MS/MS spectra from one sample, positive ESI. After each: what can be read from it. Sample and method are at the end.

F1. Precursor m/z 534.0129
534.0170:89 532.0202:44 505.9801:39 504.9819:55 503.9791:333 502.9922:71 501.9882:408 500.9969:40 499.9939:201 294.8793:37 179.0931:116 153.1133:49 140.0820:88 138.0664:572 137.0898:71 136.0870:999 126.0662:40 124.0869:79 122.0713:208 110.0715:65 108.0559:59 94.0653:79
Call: Precursor loses CH4O to 501.9882. Fragments with one fitting formula: 140.0820 C6H10N3O+, 138.0664 C6H8N3O+, 136.0870 C7H10N3+, 124.0869 C6H10N3+, 122.0713 C6H8N3+, 110.0715 C5H8N3+, 108.0559 C5H6N3+, 94.0653 C6H8N+. Elutes at 6.8 min.

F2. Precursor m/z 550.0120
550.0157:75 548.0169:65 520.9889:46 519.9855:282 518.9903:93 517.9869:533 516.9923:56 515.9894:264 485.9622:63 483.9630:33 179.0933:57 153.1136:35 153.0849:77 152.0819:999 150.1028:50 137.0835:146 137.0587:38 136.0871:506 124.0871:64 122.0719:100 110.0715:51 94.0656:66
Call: Precursor loses CH4O to 517.9869. Fragments with one fitting formula: 152.0819 C7H10N3O+, 150.1028 C8H12N3+, 136.0871 C7H10N3+, 124.0871 C6H10N3+, 110.0715 C5H8N3+, 94.0656 C6H8N+. Elutes at 6.8 min.

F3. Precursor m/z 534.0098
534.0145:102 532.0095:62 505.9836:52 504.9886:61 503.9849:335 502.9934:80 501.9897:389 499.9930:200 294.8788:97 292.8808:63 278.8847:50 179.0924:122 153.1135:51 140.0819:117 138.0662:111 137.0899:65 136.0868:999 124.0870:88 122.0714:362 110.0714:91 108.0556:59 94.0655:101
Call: Fragments with one fitting formula: 153.1135 C7H13N4+, 140.0819 C6H10N3O+, 138.0662 C6H8N3O+, 136.0868 C7H10N3+, 124.0870 C6H10N3+, 122.0714 C6H8N3+, 110.0714 C5H8N3+, 108.0556 C5H6N3+, 94.0655 C6H8N+. Elutes at 6.7 min.

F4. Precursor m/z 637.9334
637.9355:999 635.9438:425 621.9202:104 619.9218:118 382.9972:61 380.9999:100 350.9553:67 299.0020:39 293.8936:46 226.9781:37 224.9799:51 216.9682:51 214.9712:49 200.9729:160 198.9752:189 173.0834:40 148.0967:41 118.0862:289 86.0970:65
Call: Likely inorganic or metal-containing ion. Confidence 0.80. Elutes at 6.6 min.

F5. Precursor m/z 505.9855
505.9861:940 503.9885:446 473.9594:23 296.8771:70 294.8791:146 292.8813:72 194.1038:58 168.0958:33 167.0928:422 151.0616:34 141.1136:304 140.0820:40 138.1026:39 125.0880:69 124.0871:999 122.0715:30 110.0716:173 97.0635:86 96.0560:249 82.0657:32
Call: Fragments with one fitting formula: 141.1136 C6H13N4+, 124.0871 C6H10N3+, 110.0716 C5H8N3+. Elutes at 6.7 min.

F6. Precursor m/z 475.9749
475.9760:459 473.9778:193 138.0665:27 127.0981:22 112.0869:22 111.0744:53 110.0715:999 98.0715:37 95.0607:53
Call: Fragments with one fitting formula: 110.0715 C5H8N3+, 95.0607 C5H7N2+. Elutes at 6.8 min.

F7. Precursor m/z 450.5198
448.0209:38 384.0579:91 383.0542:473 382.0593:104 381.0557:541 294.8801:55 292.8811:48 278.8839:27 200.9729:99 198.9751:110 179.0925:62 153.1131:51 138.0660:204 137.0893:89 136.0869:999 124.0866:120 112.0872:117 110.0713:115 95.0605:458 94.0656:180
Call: Fragments with one fitting formula: 153.1131 C7H13N4+, 138.0660 C6H8N3O+, 136.0869 C7H10N3+, 124.0866 C6H10N3+, 112.0872 C5H10N3+, 110.0713 C5H8N3+, 95.0605 C5H7N2+, 94.0656 C6H8N+. Elutes at 6.6 min.

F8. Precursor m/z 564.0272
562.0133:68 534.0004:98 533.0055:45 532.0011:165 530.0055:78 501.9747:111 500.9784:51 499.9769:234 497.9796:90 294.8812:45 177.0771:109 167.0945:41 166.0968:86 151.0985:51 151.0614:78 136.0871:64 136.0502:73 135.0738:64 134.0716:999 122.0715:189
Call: Precursor loses CH4O to 532.0011. Fragments with one fitting formula: 136.0871 C7H10N3+, 134.0716 C7H8N3+, 122.0715 C6H8N3+. Elutes at 6.8 min.

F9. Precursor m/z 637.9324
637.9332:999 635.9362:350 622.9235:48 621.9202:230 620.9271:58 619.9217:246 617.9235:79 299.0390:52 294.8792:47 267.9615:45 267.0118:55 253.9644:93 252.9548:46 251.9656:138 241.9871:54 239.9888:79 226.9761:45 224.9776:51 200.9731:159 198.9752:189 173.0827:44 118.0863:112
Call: Likely inorganic or metal-containing ion. Confidence 0.80. Elutes at 6.7 min.

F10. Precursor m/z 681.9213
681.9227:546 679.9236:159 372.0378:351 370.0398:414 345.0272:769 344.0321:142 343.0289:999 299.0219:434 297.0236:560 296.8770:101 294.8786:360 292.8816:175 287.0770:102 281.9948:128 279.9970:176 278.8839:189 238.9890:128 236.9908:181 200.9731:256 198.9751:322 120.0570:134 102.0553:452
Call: Fragments with one fitting formula: 102.0553 C4H8NO2+. Elutes at 6.6 min.

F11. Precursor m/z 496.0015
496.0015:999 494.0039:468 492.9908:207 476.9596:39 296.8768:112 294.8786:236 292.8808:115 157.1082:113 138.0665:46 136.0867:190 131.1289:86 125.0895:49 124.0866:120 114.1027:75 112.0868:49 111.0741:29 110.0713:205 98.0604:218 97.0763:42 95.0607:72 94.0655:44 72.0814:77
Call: Fragments with one fitting formula: 157.1082 C6H13N4O+, 138.0665 C6H8N3O+, 136.0867 C7H10N3+, 131.1289 C5H15N4+, 124.0866 C6H10N3+, 114.1027 C5H12N3+, 112.0868 C5H10N3+, 110.0713 C5H8N3+, 98.0604 C5H8NO+, 97.0763 C5H9N2+, 95.0607 C5H7N2+, 94.0655 C6H8N+, 72.0814 C4H10N+. Elutes at 6.6 min.

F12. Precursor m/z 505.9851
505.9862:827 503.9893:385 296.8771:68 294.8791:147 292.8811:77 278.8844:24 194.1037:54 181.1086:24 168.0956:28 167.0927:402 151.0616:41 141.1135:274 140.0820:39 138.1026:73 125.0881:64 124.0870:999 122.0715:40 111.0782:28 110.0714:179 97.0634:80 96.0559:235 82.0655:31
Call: Fragments with one fitting formula: 141.1135 C6H13N4+, 138.1026 C7H12N3+, 124.0870 C6H10N3+, 110.0714 C5H8N3+, 96.0559 C4H6N3+. Elutes at 6.7 min.

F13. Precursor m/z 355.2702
355.2706:999[precursor] 352.9768:43 294.8979:115 293.9035:16 282.2070:36[C16H28NO3+] 279.8745:84 278.8805:14 214.9844:14 213.9807:107 198.9578:15 189.1349:55[C7H17N4O2+] 172.1085:29[C7H14N3O2+] 167.1428:17[C11H19O+] 158.0922:37[C6H12N3O2+] 144.1136:35[C6H14N3O+] 126.1022:14[C6H12N3+] 116.0710:107[C5H10NO2+] 115.0867:57[C5H11N2O+] 112.0873:14[C5H10N3+] 83.0862:23[C6H11+] 72.0813:13[C4H10N+] 70.0656:71[C4H8N+]
Call: The ion is C18H35N4O3+. Class: Carboxylic acids and derivatives. Confidence 0.98. Elutes at 6.8 min.

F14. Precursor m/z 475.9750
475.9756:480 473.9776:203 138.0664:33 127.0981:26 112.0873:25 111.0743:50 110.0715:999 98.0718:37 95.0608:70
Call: Fragments with one fitting formula: 110.0715 C5H8N3+, 95.0608 C5H7N2+. Elutes at 6.8 min.

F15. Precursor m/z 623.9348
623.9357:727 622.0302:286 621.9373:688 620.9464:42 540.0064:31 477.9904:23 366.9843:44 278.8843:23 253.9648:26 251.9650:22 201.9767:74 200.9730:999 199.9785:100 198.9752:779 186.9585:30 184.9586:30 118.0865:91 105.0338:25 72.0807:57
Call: Likely inorganic or metal-containing ion. Confidence 0.80. Elutes at 6.7 min.

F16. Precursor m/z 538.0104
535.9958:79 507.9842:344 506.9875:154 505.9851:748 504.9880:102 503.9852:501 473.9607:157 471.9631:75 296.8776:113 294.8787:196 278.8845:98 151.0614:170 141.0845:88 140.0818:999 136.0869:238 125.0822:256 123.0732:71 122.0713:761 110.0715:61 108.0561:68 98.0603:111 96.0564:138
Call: Precursor loses CH4O to 505.9851. Fragments with one fitting formula: 140.0818 C6H10N3O+, 136.0869 C7H10N3+, 125.0822 C5H9N4+, 122.0713 C6H8N3+, 110.0715 C5H8N3+, 98.0603 C5H8NO+. Elutes at 6.7 min.

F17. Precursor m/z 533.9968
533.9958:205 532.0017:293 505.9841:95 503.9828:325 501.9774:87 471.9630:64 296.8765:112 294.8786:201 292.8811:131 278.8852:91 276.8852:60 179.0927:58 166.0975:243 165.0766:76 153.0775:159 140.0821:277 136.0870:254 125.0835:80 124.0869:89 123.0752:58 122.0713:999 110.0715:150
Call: Fragments with one fitting formula: 166.0975 C8H12N3O+, 153.0775 C6H9N4O+, 140.0821 C6H10N3O+, 136.0870 C7H10N3+, 124.0869 C6H10N3+, 122.0713 C6H8N3+, 110.0715 C5H8N3+. Elutes at 6.6 min.

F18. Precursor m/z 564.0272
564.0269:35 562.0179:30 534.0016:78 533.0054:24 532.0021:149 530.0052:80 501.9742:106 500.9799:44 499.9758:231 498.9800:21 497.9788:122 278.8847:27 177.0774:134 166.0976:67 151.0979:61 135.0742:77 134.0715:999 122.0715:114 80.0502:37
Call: Precursor loses CH4O to 532.0021. Fragments with one fitting formula: 166.0976 C8H12N3O+, 134.0715 C7H8N3+, 122.0715 C6H8N3+. Elutes at 6.8 min.

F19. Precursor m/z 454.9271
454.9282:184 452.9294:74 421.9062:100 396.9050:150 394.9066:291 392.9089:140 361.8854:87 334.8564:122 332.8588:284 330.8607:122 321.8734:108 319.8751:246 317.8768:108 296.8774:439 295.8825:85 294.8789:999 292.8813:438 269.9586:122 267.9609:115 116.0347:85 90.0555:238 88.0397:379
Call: Likely inorganic or metal-containing ion. Confidence 0.80. Elutes at 6.7 min.

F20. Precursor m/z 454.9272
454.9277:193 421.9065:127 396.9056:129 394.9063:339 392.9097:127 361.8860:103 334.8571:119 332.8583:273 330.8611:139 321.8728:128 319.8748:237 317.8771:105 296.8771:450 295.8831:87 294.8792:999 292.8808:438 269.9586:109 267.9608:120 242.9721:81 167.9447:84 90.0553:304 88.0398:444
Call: Likely inorganic or metal-containing ion. Confidence 0.80. Elutes at 6.8 min.

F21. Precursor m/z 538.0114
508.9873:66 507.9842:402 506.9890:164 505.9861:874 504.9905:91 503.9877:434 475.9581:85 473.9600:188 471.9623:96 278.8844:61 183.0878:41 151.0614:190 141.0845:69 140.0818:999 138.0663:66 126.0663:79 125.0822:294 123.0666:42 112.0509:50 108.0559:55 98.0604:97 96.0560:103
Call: Precursor loses CH4O to 505.9861. Fragments with one fitting formula: 140.0818 C6H10N3O+, 138.0663 C6H8N3O+, 126.0663 C5H8N3O+, 125.0822 C5H9N4+, 112.0509 C4H6N3O+, 108.0559 C5H6N3+, 98.0604 C5H8NO+, 96.0560 C4H6N3+. Elutes at 6.8 min.

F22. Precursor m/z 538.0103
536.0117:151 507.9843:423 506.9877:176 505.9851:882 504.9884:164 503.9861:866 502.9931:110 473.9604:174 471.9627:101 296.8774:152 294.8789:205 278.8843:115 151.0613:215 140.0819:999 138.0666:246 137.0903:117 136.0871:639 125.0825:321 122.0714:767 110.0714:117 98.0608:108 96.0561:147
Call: Precursor loses CH4O to 505.9851. Fragments with one fitting formula: 140.0819 C6H10N3O+, 138.0666 C6H8N3O+, 136.0871 C7H10N3+, 125.0825 C5H9N4+, 122.0714 C6H8N3+, 110.0714 C5H8N3+, 98.0608 C5H8NO+. Elutes at 6.7 min.

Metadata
Species: Verongula (sponge)
Study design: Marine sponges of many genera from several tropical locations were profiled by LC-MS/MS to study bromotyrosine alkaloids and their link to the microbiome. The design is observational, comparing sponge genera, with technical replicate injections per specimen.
Sample metadata: setting: Florida Keys; extract: dichloromethane-methanol (1:1); material: frozen sponge tissue; method: C18 reversed phase, positive ESI, Bruker ImpactII Qq-TOF
Title: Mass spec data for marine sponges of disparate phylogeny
